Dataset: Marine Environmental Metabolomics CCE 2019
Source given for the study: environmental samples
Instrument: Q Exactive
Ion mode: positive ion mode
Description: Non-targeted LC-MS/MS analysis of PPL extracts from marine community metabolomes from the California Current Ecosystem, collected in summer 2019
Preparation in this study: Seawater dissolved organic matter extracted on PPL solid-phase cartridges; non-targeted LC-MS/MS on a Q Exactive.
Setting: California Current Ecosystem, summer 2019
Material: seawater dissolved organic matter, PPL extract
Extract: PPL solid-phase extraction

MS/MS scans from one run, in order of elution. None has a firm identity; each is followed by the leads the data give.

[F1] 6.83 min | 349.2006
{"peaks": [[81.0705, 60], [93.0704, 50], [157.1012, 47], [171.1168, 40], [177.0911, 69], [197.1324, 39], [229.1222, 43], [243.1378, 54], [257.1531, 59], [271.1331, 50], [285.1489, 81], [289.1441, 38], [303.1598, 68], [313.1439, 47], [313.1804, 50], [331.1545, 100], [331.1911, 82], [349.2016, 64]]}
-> C20H29O5+; most likely C20H28O5 as [M+H]+. No structure assigned.
Assigned peaks: 81.0705 = C6H9+ | 93.0704 = C7H9+ | 157.1012 = C12H13+ | 171.1168 = C13H15+ | 177.0911 = C11H13O2+ | 197.1324 = C15H17+ | 229.1222 = C15H17O2+ | 243.1378 = C16H19O2+ | 271.1331 = C17H19O3+ | 285.1489 = C18H21O3+ | 289.1441 = C17H21O4+ | 303.1598 = C18H23O4+ | 313.1804 = C20H25O3+ | 331.1911 = C20H27O4+ | 349.2016 = C20H29O5+ (precursor)

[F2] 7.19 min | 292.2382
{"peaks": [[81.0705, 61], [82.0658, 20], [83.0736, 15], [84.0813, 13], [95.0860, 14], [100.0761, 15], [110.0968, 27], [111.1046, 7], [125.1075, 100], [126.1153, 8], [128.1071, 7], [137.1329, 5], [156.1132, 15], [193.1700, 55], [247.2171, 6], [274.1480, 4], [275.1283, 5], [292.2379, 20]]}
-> Ranked ion formulas (unconfirmed): C17H30N3O+ (94% of fragment height). If right, neutral C17H29N3O, [M+H]+. Under C17H30N3O+: fragment formulas: 247.2171 C16H27N2+, 193.1700 C12H21N2+, 156.1132 C7H14N3O+, 137.1329 C10H17+, 128.1071 C7H14NO+, 125.1075 C7H13N2+, 110.0968 C7H12N+, 100.0761 C5H10NO+, 95.0860 C7H11+, 84.0813 C5H10N+, 82.0658 C5H8N+, 81.0705 C6H9+. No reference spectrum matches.

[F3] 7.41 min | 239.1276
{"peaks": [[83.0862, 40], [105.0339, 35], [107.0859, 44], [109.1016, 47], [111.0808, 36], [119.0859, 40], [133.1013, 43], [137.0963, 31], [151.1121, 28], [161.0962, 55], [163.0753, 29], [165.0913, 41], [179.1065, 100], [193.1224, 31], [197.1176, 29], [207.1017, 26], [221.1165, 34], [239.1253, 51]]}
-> Precursor loses H2O to 221.1165, CH2O2 to 193.1224, C2H4O2 to 179.1065, C5H8O4 to 107.0859. Small ions: 165.0913 C10H13O2+, 151.1121 C10H15O+, 137.0963 C9H13O+, 133.1013 C10H13+, 119.0859 C9H11+, 111.0808 C7H11O+, 109.1016 C8H13+, 107.0859 C8H11+. No confident formula. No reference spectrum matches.

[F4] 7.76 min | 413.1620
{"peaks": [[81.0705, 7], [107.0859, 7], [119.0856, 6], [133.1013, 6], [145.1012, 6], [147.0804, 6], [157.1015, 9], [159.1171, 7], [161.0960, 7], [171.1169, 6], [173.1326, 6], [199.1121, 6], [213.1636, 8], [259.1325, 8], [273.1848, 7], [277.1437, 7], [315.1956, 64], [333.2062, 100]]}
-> Precursor loses SO3 to 333.2062. Small ions: 173.1326 C13H17+, 171.1169 C13H15+, 161.0960 C11H13O+, 159.1171 C12H15+, 157.1015 C12H13+, 147.0804 C10H11O+, 145.1012 C11H13+, 133.1013 C10H13+, 119.0856 C9H11+, 107.0859 C8H11+, 81.0705 C6H9+. Ranked ion formulas (unconfirmed): C20H29O7S+ (91% of fragment height). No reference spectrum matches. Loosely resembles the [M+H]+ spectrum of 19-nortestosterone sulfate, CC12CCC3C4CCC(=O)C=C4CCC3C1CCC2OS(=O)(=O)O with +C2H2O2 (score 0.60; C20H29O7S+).

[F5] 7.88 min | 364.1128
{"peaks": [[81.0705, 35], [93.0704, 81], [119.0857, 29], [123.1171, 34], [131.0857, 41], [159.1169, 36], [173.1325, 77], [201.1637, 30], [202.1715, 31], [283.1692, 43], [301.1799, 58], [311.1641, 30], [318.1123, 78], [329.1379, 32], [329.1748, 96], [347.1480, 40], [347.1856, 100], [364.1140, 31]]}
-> Small ions: 159.1169 C12H15+, 131.0857 C10H11+, 123.1171 C9H15+, 119.0857 C9H11+, 93.0704 C7H9+. No confident formula. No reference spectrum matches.

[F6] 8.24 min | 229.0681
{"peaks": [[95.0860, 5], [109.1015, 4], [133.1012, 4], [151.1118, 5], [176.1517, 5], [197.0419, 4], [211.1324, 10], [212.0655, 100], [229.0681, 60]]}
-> Tentative composition C14H13OS+.
Assigned peaks: 197.0419 = C13H9S+ | 212.0655 = C14H12S+• | 229.0681 = C14H13OS+ (precursor)

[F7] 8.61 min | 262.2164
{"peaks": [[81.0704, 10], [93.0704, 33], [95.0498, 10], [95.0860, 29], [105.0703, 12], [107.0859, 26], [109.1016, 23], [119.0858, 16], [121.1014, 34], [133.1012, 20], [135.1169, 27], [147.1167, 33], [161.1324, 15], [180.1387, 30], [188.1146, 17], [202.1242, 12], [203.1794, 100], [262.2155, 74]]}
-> Ranked ion formulas (unconfirmed): C17H28NO+ (85% of fragment height). Under C17H28NO+: fragments: 203.1794 C15H23+, 180.1387 C11H18NO+, 161.1324 C12H17+, 147.1167 C11H15+, 135.1169 C10H15+, 133.1012 C10H13+, 121.1014 C9H13+, 119.0858 C9H11+, 109.1016 C8H13+, 107.0859 C8H11+, 105.0703 C8H9+, 95.0860 C7H11+, 95.0498 C6H7O+, 93.0704 C7H9+, 81.0704 C6H9+. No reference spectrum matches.

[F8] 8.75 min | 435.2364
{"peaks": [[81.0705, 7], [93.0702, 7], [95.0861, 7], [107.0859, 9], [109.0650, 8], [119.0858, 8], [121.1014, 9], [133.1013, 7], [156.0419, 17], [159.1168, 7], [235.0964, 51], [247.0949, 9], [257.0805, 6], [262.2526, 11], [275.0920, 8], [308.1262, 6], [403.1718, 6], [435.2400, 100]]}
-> Small ions: 159.1168 C12H15+, 133.1013 C10H13+, 121.1014 C9H13+, 119.0858 C9H11+, 109.0650 C7H9O+, 107.0859 C8H11+, 95.0861 C7H11+, 93.0702 C7H9+, 81.0705 C6H9+. Ranked ion formulas (unconfirmed): C24H35O7+ (81% of fragment height). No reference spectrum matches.

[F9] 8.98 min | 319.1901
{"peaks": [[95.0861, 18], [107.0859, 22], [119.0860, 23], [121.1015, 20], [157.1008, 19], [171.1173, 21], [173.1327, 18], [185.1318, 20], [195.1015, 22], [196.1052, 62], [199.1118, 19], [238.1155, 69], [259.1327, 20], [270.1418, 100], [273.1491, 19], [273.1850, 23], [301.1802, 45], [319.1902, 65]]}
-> The ion is C19H27O4+.
Assigned peaks: 95.0861 = C7H11+ | 107.0859 = C8H11+ | 119.0860 = C9H11+ | 121.1015 = C9H13+ | 157.1008 = C12H13+ | 171.1173 = C13H15+ | 173.1327 = C13H17+ | 195.1015 = C11H15O3+ | 199.1118 = C14H15O+ | 259.1327 = C16H19O3+ | 273.1491 = C17H21O3+ | 273.1850 = C18H25O2+ | 301.1802 = C19H25O3+ | 319.1902 = C19H27O4+ (precursor)

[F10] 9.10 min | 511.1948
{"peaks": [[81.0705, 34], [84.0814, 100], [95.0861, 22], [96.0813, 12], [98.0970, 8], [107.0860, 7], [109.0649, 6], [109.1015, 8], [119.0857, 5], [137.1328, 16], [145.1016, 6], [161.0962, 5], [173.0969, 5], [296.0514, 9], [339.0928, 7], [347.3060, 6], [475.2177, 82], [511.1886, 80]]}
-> Small ions: 145.1016 C11H13+, 137.1328 C10H17+, 109.1015 C8H13+, 109.0649 C7H9O+, 107.0860 C8H11+, 98.0970 C6H12N+, 96.0813 C6H10N+, 95.0861 C7H11+, 84.0814 C5H10N+, 81.0705 C6H9+. No confident formula. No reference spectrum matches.

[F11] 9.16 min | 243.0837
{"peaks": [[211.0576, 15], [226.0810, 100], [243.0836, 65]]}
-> Tentative composition C15H15OS+.
Assigned peaks: 211.0576 = C14H11S+ | 226.0810 = C15H14S+• | 243.0836 = C15H15OS+ (precursor)
Structure candidates for C15H14OS [M+H]+, most likely first: 2-ethyl-8-methyldibenzothiophene 5-oxide, CCc1ccc2c(c1)-c1cc(C)ccc1S2=O (0.15) | 9,9-dimethylthioxanthene 10-oxide, CC1(C)c2ccccc2S(=O)c2ccccc21 (0.11) | 3-ethyl-7-methyldibenzothiophene 5-oxide, CCc1ccc2c(c1)S(=O)c1cc(C)ccc1-2 (0.04) | none of these (0.70)

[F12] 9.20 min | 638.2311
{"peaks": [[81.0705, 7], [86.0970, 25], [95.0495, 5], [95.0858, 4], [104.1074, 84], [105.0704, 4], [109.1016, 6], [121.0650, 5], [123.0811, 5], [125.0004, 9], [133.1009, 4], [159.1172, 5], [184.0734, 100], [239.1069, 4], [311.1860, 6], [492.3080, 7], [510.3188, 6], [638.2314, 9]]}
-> Small ions: 109.1016 C8H13+, 104.1074 C5H14NO+, 86.0970 C5H12N+, 81.0705 C6H9+. No confident formula. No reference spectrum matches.

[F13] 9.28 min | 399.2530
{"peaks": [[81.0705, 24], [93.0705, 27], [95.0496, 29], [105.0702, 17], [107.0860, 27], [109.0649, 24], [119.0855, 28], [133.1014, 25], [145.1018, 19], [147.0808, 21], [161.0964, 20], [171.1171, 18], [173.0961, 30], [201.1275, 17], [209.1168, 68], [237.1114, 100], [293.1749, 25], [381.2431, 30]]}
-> C25H35O4+; most likely C25H34O4 as [M+H]+. No structure assigned.
Assigned peaks: 81.0705 = C6H9+ | 93.0705 = C7H9+ | 95.0496 = C6H7O+ | 105.0702 = C8H9+ | 107.0860 = C8H11+ | 109.0649 = C7H9O+ | 119.0855 = C9H11+ | 133.1014 = C10H13+ | 145.1018 = C11H13+ | 147.0808 = C10H11O+ | 161.0964 = C11H13O+ | 171.1171 = C13H15+ | 173.0961 = C12H13O+ | 201.1275 = C14H17O+ | 209.1168 = C12H17O3+ | 293.1749 = C17H25O4+ | 381.2431 = C25H33O3+
Structure candidates for C25H34O4 [M+H]+, most likely first: CC(=CC=CC(C)CCC=C(C)CC1OC(=O)C(C)=C1O)CCCc1ccoc1 (0.37) | isopalinurin, CC(=CCCc1ccoc1)CCCC(C)C=CC=C(C)CC1OC(=O)C(C)=C1O (0.05) | none of these (0.58)

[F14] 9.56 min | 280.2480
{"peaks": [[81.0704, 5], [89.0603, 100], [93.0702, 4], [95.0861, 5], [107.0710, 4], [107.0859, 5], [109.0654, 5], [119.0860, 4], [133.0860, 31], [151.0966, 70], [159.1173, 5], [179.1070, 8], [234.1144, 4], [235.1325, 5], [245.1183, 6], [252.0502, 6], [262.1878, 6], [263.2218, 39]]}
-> Tentatively 2-[2-(2-octoxyethoxy)ethoxy]ethanol, CCCCCCCCOCCOCCOCCO or a related isomer (C14H30O4, [M+NH4]+). Likely class: Organooxygen compounds.
Assigned peaks: 81.0704 = C6H9+ | 93.0702 = C7H9+ | 95.0861 = C7H11+ | 107.0710 = C4H11O3+ | 107.0859 = C8H11+ | 109.0654 = C7H9O+ | 119.0860 = C9H11+ | 151.0966 = C6H15O4+ | 263.2218 = C14H31O4+
Structure candidates for C14H30O4 [M+NH4]+, most likely first: 2-[2-(2-octoxyethoxy)ethoxy]ethanol, CCCCCCCCOCCOCCOCCO (0.43) | none of these (0.57)

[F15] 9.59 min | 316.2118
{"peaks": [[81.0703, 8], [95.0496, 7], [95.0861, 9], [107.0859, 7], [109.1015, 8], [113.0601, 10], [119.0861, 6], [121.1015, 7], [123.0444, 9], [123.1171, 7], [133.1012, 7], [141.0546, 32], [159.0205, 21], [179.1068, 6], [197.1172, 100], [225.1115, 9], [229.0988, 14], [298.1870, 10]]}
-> C16H30NO5+; most likely C16H26O5 as [M+NH4]+. No structure assigned.
Assigned peaks: 81.0703 = C6H9+ | 95.0496 = C6H7O+ | 95.0861 = C7H11+ | 107.0859 = C8H11+ | 109.1015 = C8H13+ | 113.0601 = C6H9O2+ | 119.0861 = C9H11+ | 121.1015 = C9H13+ | 123.0444 = C7H7O2+ | 123.1171 = C9H15+ | 133.1012 = C10H13+ | 141.0546 = C7H9O3+ | 197.1172 = C11H17O3+

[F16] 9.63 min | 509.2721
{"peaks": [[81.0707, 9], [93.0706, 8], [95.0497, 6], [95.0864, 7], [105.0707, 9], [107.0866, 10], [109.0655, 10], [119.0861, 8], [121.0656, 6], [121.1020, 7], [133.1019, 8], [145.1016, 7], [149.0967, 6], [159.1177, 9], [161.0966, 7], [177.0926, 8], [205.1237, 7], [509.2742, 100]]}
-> Tentative composition C25H42NaO9+. Another ion of the same compound would help confirm this.
Assigned peaks: 81.0707 = C6H9+ | 93.0706 = C7H9+ | 95.0497 = C6H7O+ | 95.0864 = C7H11+ | 105.0707 = C8H9+ | 107.0866 = C8H11+ | 109.0655 = C7H9O+ | 119.0861 = C9H11+ | 121.0656 = C8H9O+ | 121.1020 = C9H13+ | 133.1019 = C10H13+ | 145.1016 = C11H13+ | 149.0967 = C10H13O+ | 159.1177 = C12H15+ | 161.0966 = C11H13O+ | 205.1237 = C13H17O2+ | 509.2742 = C25H42NaO9+ (precursor)

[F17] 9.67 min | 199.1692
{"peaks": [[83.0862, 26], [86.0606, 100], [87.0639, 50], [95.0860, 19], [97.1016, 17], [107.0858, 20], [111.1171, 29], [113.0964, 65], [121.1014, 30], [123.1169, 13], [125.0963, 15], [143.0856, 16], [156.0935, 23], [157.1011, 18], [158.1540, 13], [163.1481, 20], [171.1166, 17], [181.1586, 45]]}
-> C12H23O2+; most likely C12H22O2 as [M+H]+. No structure assigned.
Assigned peaks: 83.0862 = C6H11+ | 95.0860 = C7H11+ | 97.1016 = C7H13+ | 107.0858 = C8H11+ | 111.1171 = C8H15+ | 113.0964 = C7H13O+ | 121.1014 = C9H13+ | 123.1169 = C9H15+ | 125.0963 = C8H13O+ | 163.1481 = C12H19+ | 181.1586 = C12H21O+

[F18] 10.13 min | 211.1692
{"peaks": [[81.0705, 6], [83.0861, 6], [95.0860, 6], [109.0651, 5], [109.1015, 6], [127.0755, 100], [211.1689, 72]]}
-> C13H23O2+; most likely C13H22O2 as [M+H]+. No structure assigned.
Assigned peaks: 81.0705 = C6H9+ | 83.0861 = C6H11+ | 95.0860 = C7H11+ | 109.0651 = C7H9O+ | 109.1015 = C8H13+ | 127.0755 = C7H11O2+ | 211.1689 = C13H23O2+ (precursor)

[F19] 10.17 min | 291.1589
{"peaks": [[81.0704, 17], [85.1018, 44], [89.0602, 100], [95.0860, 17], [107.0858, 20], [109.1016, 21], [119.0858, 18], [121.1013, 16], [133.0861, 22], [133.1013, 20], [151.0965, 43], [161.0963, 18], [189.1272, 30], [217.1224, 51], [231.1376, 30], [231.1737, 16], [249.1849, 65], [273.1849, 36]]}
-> Precursor loses C2H4O2 to 231.1376. Small ions: 133.1013 C10H13+, 133.0861 C6H13O3+, 121.1013 C9H13+, 119.0858 C9H11+, 109.1016 C8H13+, 107.0858 C8H11+, 95.0860 C7H11+, 89.0602 C4H9O2+, 85.1018 C6H13+, 81.0704 C6H9+. No confident formula. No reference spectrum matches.

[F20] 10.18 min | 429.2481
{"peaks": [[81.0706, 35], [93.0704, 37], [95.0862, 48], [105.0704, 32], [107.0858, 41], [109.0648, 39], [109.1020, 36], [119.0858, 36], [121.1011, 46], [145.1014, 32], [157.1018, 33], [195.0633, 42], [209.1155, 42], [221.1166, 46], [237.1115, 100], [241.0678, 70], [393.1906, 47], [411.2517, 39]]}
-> Tentative composition C22H37O8+. This scan alone may not settle the call.
Assigned peaks: 81.0706 = C6H9+ | 93.0704 = C7H9+ | 95.0862 = C7H11+ | 105.0704 = C8H9+ | 107.0858 = C8H11+ | 109.0648 = C7H9O+ | 109.1020 = C8H13+ | 119.0858 = C9H11+ | 121.1011 = C9H13+ | 145.1014 = C11H13+ | 157.1018 = C12H13+

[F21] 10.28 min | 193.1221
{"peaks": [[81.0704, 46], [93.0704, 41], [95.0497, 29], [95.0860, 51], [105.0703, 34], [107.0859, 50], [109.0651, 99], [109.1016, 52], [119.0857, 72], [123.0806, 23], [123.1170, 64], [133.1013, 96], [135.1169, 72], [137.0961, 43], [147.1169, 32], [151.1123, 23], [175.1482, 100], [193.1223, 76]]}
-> The ion is C12H17O2+.
Assigned peaks: 81.0704 = C6H9+ | 93.0704 = C7H9+ | 95.0497 = C6H7O+ | 95.0860 = C7H11+ | 105.0703 = C8H9+ | 107.0859 = C8H11+ | 109.0651 = C7H9O+ | 109.1016 = C8H13+ | 119.0857 = C9H11+ | 123.0806 = C8H11O+ | 123.1170 = C9H15+ | 133.1013 = C10H13+ | 135.1169 = C10H15+ | 137.0961 = C9H13O+ | 147.1169 = C11H15+ | 151.1123 = C10H15O+ | 193.1223 = C12H17O2+ (precursor)

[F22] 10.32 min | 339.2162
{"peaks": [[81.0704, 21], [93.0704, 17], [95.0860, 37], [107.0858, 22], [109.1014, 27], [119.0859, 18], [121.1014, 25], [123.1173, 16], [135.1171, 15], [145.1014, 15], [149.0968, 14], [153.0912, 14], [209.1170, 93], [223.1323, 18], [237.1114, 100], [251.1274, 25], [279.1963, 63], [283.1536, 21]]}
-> C19H31O5+; most likely C19H30O5 as [M+H]+. No structure assigned.
Assigned peaks: 81.0704 = C6H9+ | 93.0704 = C7H9+ | 95.0860 = C7H11+ | 107.0858 = C8H11+ | 109.1014 = C8H13+ | 119.0859 = C9H11+ | 121.1014 = C9H13+ | 123.1173 = C9H15+ | 135.1171 = C10H15+ | 145.1014 = C11H13+ | 149.0968 = C10H13O+ | 153.0912 = C9H13O2+ | 209.1170 = C12H17O3+ | 251.1274 = C14H19O4+ | 279.1963 = C17H27O3+

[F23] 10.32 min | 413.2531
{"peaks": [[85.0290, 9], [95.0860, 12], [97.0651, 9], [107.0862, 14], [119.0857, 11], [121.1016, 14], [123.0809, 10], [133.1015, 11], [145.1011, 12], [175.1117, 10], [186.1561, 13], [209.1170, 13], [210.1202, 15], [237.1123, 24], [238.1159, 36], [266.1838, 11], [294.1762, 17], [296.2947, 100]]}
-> Small ions: 145.1011 C11H13+, 133.1015 C10H13+, 123.0809 C8H11O+, 121.1016 C9H13+, 119.0857 C9H11+, 107.0862 C8H11+, 97.0651 C6H9O+, 95.0860 C7H11+, 85.0290 C4H5O2+. No confident formula. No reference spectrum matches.

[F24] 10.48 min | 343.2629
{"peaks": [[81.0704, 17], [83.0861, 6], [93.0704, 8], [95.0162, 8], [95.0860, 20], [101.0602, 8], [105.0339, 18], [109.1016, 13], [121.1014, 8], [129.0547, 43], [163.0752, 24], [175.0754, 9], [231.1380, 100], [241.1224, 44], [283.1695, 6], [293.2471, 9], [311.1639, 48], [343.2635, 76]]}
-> The ion is C23H35O2+. This scan alone may not settle the call.
Assigned peaks: 81.0704 = C6H9+ | 83.0861 = C6H11+ | 93.0704 = C7H9+ | 95.0860 = C7H11+ | 101.0602 = C5H9O2+ | 105.0339 = C7H5O+ | 109.1016 = C8H13+ | 121.1014 = C9H13+ | 163.0752 = C10H11O2+ | 175.0754 = C11H11O2+ | 231.1380 = C15H19O2+ | 343.2635 = C23H35O2+ (precursor)

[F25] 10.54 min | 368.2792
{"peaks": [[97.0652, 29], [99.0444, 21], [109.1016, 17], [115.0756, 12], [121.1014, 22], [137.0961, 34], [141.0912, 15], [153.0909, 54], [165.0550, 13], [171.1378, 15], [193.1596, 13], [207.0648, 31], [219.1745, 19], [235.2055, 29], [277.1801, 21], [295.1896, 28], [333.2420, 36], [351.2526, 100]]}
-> C21H38NO4+; most likely C21H34O4 as [M+NH4]+. No structure assigned.
Assigned peaks: 97.0652 = C6H9O+ | 99.0444 = C5H7O2+ | 109.1016 = C8H13+ | 115.0756 = C6H11O2+ | 121.1014 = C9H13+ | 137.0961 = C9H13O+ | 141.0912 = C8H13O2+ | 153.0909 = C9H13O2+ | 165.0550 = C9H9O3+ | 171.1378 = C10H19O2+ | 193.1596 = C13H21O+ | 219.1745 = C15H23O+ | 235.2055 = C16H27O+
